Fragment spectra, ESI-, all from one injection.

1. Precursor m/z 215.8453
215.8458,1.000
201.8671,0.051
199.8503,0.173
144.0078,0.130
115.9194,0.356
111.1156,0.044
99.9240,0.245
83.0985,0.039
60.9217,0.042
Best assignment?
Reads as inorganic or metal-containing ion. (p = 0.80). Retention 5.1 min. CE 40.

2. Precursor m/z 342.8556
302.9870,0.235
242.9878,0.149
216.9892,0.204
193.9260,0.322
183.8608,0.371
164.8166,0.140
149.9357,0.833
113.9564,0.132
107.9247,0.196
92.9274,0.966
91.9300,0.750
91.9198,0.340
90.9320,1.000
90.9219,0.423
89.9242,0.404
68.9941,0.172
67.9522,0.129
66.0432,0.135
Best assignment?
Reads as inorganic or metal-containing ion. (p = 0.80). Retention 5.3 min. CE 40.

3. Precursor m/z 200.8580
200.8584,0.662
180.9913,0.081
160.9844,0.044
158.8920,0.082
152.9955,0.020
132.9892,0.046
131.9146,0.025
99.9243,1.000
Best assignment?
Reads as inorganic or metal-containing ion. (p = 0.80). Retention 5.5 min. CE 40.

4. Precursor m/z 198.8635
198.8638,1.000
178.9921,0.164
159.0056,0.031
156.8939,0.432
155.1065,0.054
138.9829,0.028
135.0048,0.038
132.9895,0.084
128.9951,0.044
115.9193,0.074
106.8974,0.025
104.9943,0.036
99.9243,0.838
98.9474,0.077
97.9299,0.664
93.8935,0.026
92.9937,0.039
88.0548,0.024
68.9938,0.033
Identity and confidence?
Reads as inorganic or metal-containing ion. (p = 0.80). Retention 5.1 min. CE 40.

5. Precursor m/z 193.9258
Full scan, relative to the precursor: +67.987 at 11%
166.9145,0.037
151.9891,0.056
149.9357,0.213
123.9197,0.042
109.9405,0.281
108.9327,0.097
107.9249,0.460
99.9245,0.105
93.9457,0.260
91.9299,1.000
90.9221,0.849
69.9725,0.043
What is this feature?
Reads as inorganic or metal-containing ion. (p = 0.80). Retention 5.0 min. CE 40.

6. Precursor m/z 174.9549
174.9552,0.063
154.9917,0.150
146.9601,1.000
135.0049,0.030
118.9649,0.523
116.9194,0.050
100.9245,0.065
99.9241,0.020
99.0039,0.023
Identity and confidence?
Reads as inorganic or metal-containing ion. (p = 0.80). Retention 5.3 min. CE 40.

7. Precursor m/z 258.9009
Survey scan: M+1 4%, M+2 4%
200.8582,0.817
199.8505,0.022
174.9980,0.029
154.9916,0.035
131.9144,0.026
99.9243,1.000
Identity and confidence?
Reads as inorganic or metal-containing ion. (p = 0.80). Retention 5.0 min. CE 40.

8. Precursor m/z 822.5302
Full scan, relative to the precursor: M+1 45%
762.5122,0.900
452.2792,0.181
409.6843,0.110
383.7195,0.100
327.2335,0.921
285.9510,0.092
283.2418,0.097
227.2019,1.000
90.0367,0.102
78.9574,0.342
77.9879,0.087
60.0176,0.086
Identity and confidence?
Tentatively the lipid PC 36:6 (C44H76NO8P, [M+HCOO]-). (p = 0.57). Retention 5.1 min. CE 40.
Annotated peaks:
  452.2792 C28H38NO4-
  327.2335 C22H31O2-
  227.2019 C14H27O2-

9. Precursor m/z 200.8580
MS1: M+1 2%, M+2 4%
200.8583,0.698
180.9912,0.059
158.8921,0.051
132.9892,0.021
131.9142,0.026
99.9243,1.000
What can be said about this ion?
Reads as inorganic or metal-containing ion. (p = 0.80). Retention 5.3 min. CE 40.

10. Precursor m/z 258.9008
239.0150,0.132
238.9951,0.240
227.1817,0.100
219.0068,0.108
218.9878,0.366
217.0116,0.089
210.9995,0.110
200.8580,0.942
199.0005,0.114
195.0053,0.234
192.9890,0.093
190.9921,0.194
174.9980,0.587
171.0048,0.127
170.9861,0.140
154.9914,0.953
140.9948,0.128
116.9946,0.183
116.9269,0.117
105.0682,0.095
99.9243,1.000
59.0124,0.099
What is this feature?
Reads as inorganic or metal-containing ion. This scan alone may not settle the call. (p = 0.78) The spectrum may be mixed. Retention 5.3 min. CE 40.

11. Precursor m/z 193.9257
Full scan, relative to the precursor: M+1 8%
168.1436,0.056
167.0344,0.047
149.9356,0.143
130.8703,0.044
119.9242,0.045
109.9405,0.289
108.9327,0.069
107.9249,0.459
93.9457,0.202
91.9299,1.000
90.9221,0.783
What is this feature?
Reads as inorganic or metal-containing ion. (p = 0.80). Retention 5.5 min. CE 40.

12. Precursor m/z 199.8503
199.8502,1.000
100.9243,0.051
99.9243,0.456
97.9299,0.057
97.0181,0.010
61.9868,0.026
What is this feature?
Reads as inorganic or metal-containing ion. (p = 0.80). Retention 4.9 min. CE 40.

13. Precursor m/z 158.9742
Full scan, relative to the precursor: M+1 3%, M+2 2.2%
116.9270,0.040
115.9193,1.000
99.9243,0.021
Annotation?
Reads as inorganic or metal-containing ion. (p = 0.80). Retention 5.4 min. CE 40.

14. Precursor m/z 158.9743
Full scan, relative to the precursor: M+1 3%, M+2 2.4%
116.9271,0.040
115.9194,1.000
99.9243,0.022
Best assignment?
Reads as inorganic or metal-containing ion. (p = 0.80). Retention 5.2 min. CE 40.

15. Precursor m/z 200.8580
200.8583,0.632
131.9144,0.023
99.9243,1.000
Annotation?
Reads as inorganic or metal-containing ion. (p = 0.80). Retention 5.0 min. CE 40.

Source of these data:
Source: Mus musculus
Acquired on: Thermo Q Exactive Plus Orbitrap
Material: heart
Genotype: Fgf21 floxed control (wild type)
Treatment: transverse aortic constriction
Method: negative ion mode, reversed phase C18
Time: 3 days post-surgery
Sample: timepoint: 3 Days
Study: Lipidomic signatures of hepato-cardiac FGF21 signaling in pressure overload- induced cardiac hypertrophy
